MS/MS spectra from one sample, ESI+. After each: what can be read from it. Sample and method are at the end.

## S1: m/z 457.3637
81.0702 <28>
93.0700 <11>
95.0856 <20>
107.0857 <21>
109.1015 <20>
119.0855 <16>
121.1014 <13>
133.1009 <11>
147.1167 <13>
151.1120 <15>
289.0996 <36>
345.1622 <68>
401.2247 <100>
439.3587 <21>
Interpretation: Low-mass fragments fit 151.1120 C10H15O+, 147.1167 C11H15+, 133.1009 C10H13+, 119.0855 C9H11+, 109.1015 C8H13+, 107.0857 C8H11+, 95.0856 C7H11+, 93.0700 C7H9+, 81.0702 C6H9+. No confident formula. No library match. RT 7.9 min.

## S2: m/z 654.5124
81.0704 <5> (C6H9+)
83.0860 <4>
89.0598 <11>
93.0699 <3>
95.0856 <7> (C7H11+)
109.0651 <4> (C7H9O+)
109.1012 <4> (C8H13+)
125.0962 <4>
133.1014 <3>
149.0965 <7> (C10H13O+)
151.1115 <4> (C10H15O+)
167.1069 <4>
311.2948 <100> (C20H39O2+)
574.4373 <5>
Interpretation: Tentative composition C34H72NO10+. A better scan would help confirm this. RT 8.1 min.
Structure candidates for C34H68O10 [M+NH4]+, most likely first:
  0.25 CCCCCCCCCCCCCCCCCC(=O)OCCOCCOCCOCCOCCOCCOCCOCCO
  0.15 CCCCCCCCCCCCOCCOCCOCCOCCOCCOCCOCCOCCOC(=O)CCCCC
  0.60 none of these

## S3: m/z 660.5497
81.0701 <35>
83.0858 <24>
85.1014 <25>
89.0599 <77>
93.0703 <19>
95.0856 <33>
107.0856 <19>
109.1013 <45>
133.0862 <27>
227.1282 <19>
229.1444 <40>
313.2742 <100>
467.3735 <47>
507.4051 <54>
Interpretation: Low-mass fragments fit 133.0862 C6H13O3+, 109.1013 C8H13+, 107.0856 C8H11+, 95.0856 C7H11+, 93.0703 C7H9+, 89.0599 C4H9O2+, 85.1014 C6H13+, 83.0858 C6H11+, 81.0701 C6H9+. No confident formula. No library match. RT 8.0 min.

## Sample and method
Study organism: Homo sapiens
Mass spectrometer: Q Exactive
Extract: ethanol
Setting: house
Material: surface swab
Study: Homechem LCMS data
